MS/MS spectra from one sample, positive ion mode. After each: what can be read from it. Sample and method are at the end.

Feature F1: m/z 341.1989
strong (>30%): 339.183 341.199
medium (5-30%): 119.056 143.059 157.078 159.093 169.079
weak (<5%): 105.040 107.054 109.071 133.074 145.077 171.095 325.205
By mass alone: 145.077 C9H9N2+. No formula scored well. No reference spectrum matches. tR 4.9 min.

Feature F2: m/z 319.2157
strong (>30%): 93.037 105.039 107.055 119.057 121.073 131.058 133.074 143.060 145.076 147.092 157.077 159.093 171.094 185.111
By mass alone: 145.076 C9H9N2+. No formula scored well. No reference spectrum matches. tR 5.0 min.

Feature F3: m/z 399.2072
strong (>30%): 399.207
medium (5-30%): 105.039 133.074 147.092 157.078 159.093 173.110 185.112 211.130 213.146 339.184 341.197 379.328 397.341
No formula scored well. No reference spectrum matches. tR 4.9 min.

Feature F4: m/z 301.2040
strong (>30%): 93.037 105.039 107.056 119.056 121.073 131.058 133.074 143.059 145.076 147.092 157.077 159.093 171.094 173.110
By mass alone: 145.076 C9H9N2+. No formula scored well. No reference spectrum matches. tR 5.0 min.

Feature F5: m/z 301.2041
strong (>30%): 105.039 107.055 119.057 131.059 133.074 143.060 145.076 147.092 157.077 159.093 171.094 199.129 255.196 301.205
By mass alone: 145.076 C9H9N2+. No formula scored well. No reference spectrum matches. tR 4.9 min.

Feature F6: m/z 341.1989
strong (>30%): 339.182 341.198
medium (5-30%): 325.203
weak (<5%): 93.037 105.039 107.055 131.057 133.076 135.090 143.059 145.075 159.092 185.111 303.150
By mass alone: 133.076 C8H9N2+. Ranked ion formulas (unconfirmed): C17H30N2O3P+ (46% of fragment height). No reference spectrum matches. tR 5.0 min.

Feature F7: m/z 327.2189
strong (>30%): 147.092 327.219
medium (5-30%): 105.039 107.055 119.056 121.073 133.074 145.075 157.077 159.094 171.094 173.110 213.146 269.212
No formula scored well. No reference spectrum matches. tR 5.1 min.

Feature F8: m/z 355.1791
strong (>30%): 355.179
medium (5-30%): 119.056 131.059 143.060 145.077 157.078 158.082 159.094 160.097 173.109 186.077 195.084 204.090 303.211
By mass alone: 160.097 C7H14NO3+. No formula scored well. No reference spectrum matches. tR 4.9 min.

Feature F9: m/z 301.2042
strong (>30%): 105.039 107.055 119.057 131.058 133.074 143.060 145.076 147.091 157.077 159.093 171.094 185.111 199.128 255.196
No formula scored well. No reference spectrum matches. tR 5.0 min.

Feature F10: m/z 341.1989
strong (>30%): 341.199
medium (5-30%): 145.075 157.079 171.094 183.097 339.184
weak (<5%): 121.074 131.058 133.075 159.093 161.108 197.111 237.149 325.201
By mass alone: 161.108 C10H13N2+, 133.075 C8H9N2+. No formula scored well. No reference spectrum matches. tR 4.9 min.

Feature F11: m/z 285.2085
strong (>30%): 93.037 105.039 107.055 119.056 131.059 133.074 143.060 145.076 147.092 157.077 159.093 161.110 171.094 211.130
By mass alone: 145.076 C9H9N2+, 143.060 C9H7N2+. No formula scored well. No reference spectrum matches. tR 5.0 min.

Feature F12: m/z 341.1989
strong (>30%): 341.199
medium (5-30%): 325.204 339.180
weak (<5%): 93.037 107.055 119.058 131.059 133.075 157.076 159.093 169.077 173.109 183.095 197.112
By mass alone: 157.076 C10H9N2+. No formula scored well. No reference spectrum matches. tR 5.0 min.

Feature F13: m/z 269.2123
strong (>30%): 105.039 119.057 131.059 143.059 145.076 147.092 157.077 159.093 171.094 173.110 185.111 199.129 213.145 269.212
No formula scored well. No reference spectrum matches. tR 5.1 min.

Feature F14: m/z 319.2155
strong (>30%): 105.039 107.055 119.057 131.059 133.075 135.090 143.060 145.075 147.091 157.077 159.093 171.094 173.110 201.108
No formula scored well. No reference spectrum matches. tR 5.1 min.

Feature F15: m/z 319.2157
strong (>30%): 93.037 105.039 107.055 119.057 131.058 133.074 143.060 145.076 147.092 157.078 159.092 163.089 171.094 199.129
By mass alone: 145.076 C9H9N2+, 143.060 C9H7N2+. No formula scored well. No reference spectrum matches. tR 5.0 min.

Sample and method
Organism or sample type: Sarcophyton glaucum
Mass spectrometer: maXis
Study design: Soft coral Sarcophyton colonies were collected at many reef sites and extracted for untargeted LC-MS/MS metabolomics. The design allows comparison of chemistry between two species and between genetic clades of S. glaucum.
Latitude and longitude as deposited: 7.27 N, 134.53 E
Material: soft coral tissue, dried
Method: C18 reverse phase, ESI positive, maXis
Extract: dichloromethane-methanol (1:1)
Genotype: clade F
Title: Sarcophyton coral samples from Palau
Keywords: coral
